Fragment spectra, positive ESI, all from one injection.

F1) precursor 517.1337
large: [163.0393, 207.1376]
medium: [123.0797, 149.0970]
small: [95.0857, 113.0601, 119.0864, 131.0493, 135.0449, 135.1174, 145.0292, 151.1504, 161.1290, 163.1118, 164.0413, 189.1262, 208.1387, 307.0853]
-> Small ions: 163.1118 C11H15O+, 95.0857 C7H11+. RT = 3.3 min

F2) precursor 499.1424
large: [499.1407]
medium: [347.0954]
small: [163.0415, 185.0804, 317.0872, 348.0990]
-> Ion formula probably C20H28NaO13+. RT = 2.9 min.
Fragment ions: 185.0804: C9H13O4+; 347.0954: C14H19O10+; 499.1407: C20H28NaO13+ precursor

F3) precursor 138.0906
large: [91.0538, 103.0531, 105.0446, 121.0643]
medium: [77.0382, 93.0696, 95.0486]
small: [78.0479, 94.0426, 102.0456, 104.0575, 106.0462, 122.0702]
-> The ion is C8H12NO+. RT = 0.4 min.
Fragment ions: 77.0382: C6H5+ loss of C2H7NO; 91.0538: C7H7+ loss of CH5NO; 93.0696: C7H9+ loss of CH3NO; 95.0486: C6H7O+ loss of C2H5N; 103.0531: C8H7+ loss of H2O + NH3; 121.0643: C8H9O+ loss of NH3

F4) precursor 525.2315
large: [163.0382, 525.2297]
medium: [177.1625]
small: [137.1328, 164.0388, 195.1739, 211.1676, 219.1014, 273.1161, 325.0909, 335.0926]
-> Ion C24H38NaO11+, likely [M+Na]+ of C24H38O11; structure open. This scan alone may not settle the call. RT = 3.9 min.
Structure candidates for C24H38O11 [M+Na]+, most likely first: Eriojaposide A, CC1=CC(=O)CC(C)(C)C1C=CC(C)OC1OC(COC2OCC(O)C(O)C2O)C(O)C(O)C1O (0.18); CC(=O)C=CC1=C(C)CC(OC2OC(COC3OCC(O)(CO)C3O)C(O)C(O)C2O)CC1(C)C (0.06); 3-Oxo-alpha-ionol 9-[apiosyl-(1->6)-glucoside], CC1=CC(=O)CC(C)(C)C1C=CC(C)OC1OC(COC2OCC(O)(CO)C2O)C(O)C(O)C1O (0.06); CC1=CC(=O)CC(C)(C)C1C=CC(C)OC1OC(COC2OC(CO)C(O)C2O)C(O)C(O)C1O (0.05); other (0.65)
Fragment ions: 137.1328: C10H17+; 163.0382: C9H7O3+; 177.1625: C13H21+; 195.1739: C13H23O+; 211.1676: C13H23O2+; 219.1014: C13H15O3+; 273.1161: C9H21O9+; 325.0909: C15H17O8+; 335.0926: C11H20NaO10+; 525.2297: C24H38NaO11+ precursor

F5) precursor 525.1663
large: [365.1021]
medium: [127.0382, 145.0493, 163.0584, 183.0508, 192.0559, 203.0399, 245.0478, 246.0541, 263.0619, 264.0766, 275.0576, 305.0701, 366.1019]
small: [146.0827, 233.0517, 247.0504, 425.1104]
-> Unassigned. RT = 0.3 min

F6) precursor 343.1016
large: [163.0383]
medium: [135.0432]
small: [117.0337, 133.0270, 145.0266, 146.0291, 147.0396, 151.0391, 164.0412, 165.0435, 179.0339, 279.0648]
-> [M+H]+ of C15H18O9; probably Caffeic acid hexoside, O=C(C=Cc1ccc(O)c(O)c1)OC1OC(CO)C(O)C(O)C1O or a near isomer. RT = 1.9 min.
Structure candidates for C15H18O9 [M+H]+, most likely first: Caffeic acid hexoside, O=C(C=Cc1ccc(O)c(O)c1)OC1OC(CO)C(O)C(O)C1O (0.30); Caffeic acid 3-glucoside, O=C(O)C=Cc1ccc(O)c(OC2OC(CO)C(O)C(O)C2O)c1 (0.04); other (0.66)
Fragment ions: 117.0337: C8H5O+; 135.0432: C8H7O2+; 151.0391: C8H7O3+; 163.0383: C9H7O3+

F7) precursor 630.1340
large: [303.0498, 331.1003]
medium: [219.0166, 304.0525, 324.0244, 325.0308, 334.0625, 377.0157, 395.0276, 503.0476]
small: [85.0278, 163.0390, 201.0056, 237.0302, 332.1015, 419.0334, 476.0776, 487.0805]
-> Small ions: 85.0278 C4H5O2+. RT = 3.8 min

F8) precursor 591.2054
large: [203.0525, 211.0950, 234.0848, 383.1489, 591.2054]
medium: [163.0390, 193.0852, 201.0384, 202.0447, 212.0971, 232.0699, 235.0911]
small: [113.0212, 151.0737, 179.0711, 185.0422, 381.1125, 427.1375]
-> [M+Na]+ of C27H36O13; a weak lead is Guaiacylglycerol beta-sinapyl ether 7-O-glucoside, COc1cc(C(OC2OC(CO)C(O)C(O)C2O)C(CO)Oc2c(OC)cc(C=CCO)cc2OC)ccc1O or something close to it. RT = 3.7 min.
Structure candidates for C27H36O13 [M+Na]+, most likely first: Guaiacylglycerol beta-sinapyl ether 7-O-glucoside, COc1cc(C(OC2OC(CO)C(O)C(O)C2O)C(CO)Oc2c(OC)cc(C=CCO)cc2OC)ccc1O (0.20); other (0.80)
Fragment ions: 113.0212: C3H6NaO3+; 163.0390: C9H7O3+; 185.0422: C6H10NaO5+; 193.0852: C11H13O3+; 201.0384: C8H9O6+; 203.0525: C6H12NaO6+; 211.0950: C11H15O4+; 232.0699: C11H13NaO4+•; 234.0848: C11H15NaO4+•; 381.1125: C16H22NaO9+; 383.1489: C22H23O6+; 591.2054: C27H36NaO13+ precursor

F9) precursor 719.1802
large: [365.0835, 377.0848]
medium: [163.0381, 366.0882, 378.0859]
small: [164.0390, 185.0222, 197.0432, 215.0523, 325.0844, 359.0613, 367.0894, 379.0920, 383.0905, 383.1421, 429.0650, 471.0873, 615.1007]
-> Ion C31H36NaO18+, likely [M+Na]+ of C31H36O18; structure open. RT = 1.0 min.
Fragment ions: 163.0381: C9H7O3+; 197.0432: C9H9O5+; 215.0523: C7H12NaO6+; 365.0835: C15H18NaO9+; 377.0848: C18H17O9+

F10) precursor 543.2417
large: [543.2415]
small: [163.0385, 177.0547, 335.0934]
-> Ion formula probably C24H40NaO12+. RT = 3.4 min.
Fragment ions: 163.0385: C9H7O3+; 177.0547: C10H9O3+; 335.0934: C11H20NaO10+; 543.2415: C24H40NaO12+ precursor

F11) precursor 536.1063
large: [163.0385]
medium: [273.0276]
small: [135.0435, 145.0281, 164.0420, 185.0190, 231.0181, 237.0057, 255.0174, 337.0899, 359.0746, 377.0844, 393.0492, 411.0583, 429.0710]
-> Candidate ion formulas, none certain: C27H19N3NaO8+ (score 0.09, explains 97%). RT = 4.1 min

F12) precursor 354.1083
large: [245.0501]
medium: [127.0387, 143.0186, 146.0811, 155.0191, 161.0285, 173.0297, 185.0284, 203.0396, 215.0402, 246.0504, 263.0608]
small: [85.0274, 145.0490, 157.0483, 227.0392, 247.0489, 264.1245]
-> Small ions: 146.0811 C6H12NO3+, 127.0387 C6H7O3+, 85.0274 C4H5O2+. RT = 0.3 min

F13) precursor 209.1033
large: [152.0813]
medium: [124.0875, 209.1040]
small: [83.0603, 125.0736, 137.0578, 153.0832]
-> Tentatively 8-methylcaffeine, Cc1nc2c(c(=O)n(C)c(=O)n2C)n1C (C9H12N4O2, [M+H]+). Likely class: Imidazopyrimidines. RT = 3.1 min.
Structure candidates for C9H12N4O2 [M+H]+, most likely first: 8-methylcaffeine, Cc1nc2c(c(=O)n(C)c(=O)n2C)n1C (0.65); other (0.35)
Fragment ions: 83.0603: C4H7N2+; 152.0813: C7H10N3O+ loss of C2H3NO; 209.1040: C9H13N4O2+ precursor

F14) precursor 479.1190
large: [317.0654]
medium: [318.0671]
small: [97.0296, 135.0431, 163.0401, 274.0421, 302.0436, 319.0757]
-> The ion is C22H23O12+. Likely class: Flavonoids. This scan alone may not settle the call. RT = 4.1 min.
Fragment ions: 317.0654: C16H13O7+

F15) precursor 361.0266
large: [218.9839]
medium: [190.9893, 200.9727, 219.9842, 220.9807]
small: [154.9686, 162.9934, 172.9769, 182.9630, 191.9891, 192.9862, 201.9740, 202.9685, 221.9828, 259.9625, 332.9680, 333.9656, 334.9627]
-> Likely inorganic or metal-containing ion. RT = 0.2 min

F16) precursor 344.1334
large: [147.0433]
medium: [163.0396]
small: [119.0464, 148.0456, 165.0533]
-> [M+NH4]+ of C15H18O8; a weak lead is Coumaroyl Hexoside, O=C(C=Cc1ccc(O)cc1)OC1OC(CO)C(O)C(O)C1O or something close to it. RT = 2.0 min.
Structure candidates for C15H18O8 [M+NH4]+, most likely first: Coumaroyl Hexoside, O=C(C=Cc1ccc(O)cc1)OC1OC(CO)C(O)C(O)C1O (0.57); O=C(C=Cc1ccccc1O)OC1OC(CO)C(O)C(O)C1O (0.05); O=C(C=Cc1ccc(O)cc1)OCC1OC(O)C(O)C(O)C1O (0.04); O=C(O)C=Cc1ccc(OC2OC(CO)C(O)C(O)C2O)cc1 (0.04); other (0.30)
Fragment ions: 147.0433: C9H7O2+; 165.0533: C9H9O3+

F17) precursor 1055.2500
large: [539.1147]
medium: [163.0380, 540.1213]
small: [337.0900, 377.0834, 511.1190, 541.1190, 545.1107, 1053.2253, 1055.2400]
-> The ion is C50H48NaO24+. Much of the strong signal is not assigned to this ion. RT = 4.2 min

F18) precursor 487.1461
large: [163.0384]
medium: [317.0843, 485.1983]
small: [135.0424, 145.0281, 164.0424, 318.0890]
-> Precursor loses C12H20O10 to 163.0384. Candidate ion formulas, none certain: C22H23N4O9+ (score 0.10, explains 79%). RT = 4.6 min

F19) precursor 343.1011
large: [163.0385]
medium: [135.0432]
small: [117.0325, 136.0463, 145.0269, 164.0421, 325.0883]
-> [M+H]+ of C15H18O9; probably Caffeic acid hexoside, O=C(C=Cc1ccc(O)c(O)c1)OC1OC(CO)C(O)C(O)C1O or a near isomer. Likely class: Cinnamic acids and derivatives. RT = 1.1 min.
Structure candidates for C15H18O9 [M+H]+, most likely first: Caffeic acid hexoside, O=C(C=Cc1ccc(O)c(O)c1)OC1OC(CO)C(O)C(O)C1O (0.36); Caffeic acid 3-glucoside, O=C(O)C=Cc1ccc(O)c(OC2OC(CO)C(O)C(O)C2O)c1 (0.04); other (0.60)
Fragment ions: 135.0432: C8H7O2+; 145.0269: C9H5O2+; 163.0385: C9H7O3+

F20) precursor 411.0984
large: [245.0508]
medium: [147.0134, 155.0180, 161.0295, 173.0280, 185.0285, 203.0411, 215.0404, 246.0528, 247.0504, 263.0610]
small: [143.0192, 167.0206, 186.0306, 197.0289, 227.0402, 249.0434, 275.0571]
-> Precursor loses C6H10O5 to 249.0434. Candidate ion formulas, none certain: C19H18F3N2O3S+ (score 0.43, explains 100%). RT = 0.3 min

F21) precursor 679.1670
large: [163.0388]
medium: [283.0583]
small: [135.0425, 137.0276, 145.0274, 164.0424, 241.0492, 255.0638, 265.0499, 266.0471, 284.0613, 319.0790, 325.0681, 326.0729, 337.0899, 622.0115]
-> [M+H]+ of C34H30O15; a weak lead is O=C(C=Cc1ccc(O)c(O)c1)OC1CC(OC(=O)C=Cc2ccc(O)c(O)c2)(C(=O)O)CC(O)C1OC(=O)C=Cc1ccc(O)c(O)c1 or something close to it. RT = 4.3 min.
Structure candidates for C34H30O15 [M+H]+, most likely first: 1,3,5-Tricaffeoylquinic acid, O=C(C=Cc1ccc(O)c(O)c1)OC1CC(OC(=O)C=Cc2ccc(O)c(O)c2)(C(=O)O)CC(OC(=O)C=Cc2ccc(O)c(O)c2)C1O (0.25); 3,4,5-tricaffeoylquinic acid, O=C(C=Cc1ccc(O)c(O)c1)OC1CC(O)(C(=O)O)CC(OC(=O)C=Cc2ccc(O)c(O)c2)C1OC(=O)C=Cc1ccc(O)c(O)c1 (0.24); O=C(C=Cc1ccc(O)c(O)c1)OC1CC(OC(=O)C=Cc2ccc(O)c(O)c2)(C(=O)O)CC(O)C1OC(=O)C=Cc1ccc(O)c(O)c1 (0.07); O=C(C=Cc1ccc(O)c(O)c1)OC1CCC(O)(C(=O)O)C(OC(=O)C=Cc2ccc(O)c(O)c2)C1OC(=O)C=Cc1ccc(O)c(O)c1 (0.04); other (0.40)
Fragment ions: 163.0388: C9H7O3+; 283.0583: C16H11O5+; 319.0790: C16H15O7+; 325.0681: C18H13O6+

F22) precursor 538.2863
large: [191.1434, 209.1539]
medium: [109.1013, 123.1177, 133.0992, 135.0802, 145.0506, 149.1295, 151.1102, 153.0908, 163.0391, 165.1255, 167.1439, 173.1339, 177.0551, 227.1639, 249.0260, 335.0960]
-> The ion is C24H44NO12+. RT = 3.4 min

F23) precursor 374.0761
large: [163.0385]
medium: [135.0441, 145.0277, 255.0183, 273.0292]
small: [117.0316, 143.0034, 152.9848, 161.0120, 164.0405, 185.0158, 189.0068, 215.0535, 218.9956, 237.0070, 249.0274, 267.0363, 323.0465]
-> No annotation. RT = 2.4 min

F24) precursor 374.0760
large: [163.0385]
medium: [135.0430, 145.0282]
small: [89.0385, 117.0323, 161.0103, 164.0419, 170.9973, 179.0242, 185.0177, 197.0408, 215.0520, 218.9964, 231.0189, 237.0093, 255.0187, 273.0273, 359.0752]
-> No annotation. RT = 1.0 min

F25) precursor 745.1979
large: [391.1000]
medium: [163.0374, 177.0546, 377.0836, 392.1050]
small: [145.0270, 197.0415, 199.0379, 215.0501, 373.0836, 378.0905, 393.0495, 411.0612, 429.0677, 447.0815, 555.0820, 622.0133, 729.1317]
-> Ion C33H38NaO18+, likely [M+Na]+ of C33H38O18; structure open. Likely class: Organooxygen compounds. RT = 2.4 min.
Fragment ions: 163.0374: C9H7O3+; 177.0546: C10H9O3+; 197.0415: C7H10NaO5+; 199.0379: C12H7O3+; 411.0612: C10H19O17+

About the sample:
Source given for the study: food fermentation metagenome
Instrument: maXis
Sample: extract: ethanol; method: C18 RP-UHPLC, positive mode, maXis Impact
Data set: GFOP - Food - Plate6 chocolate tea egg
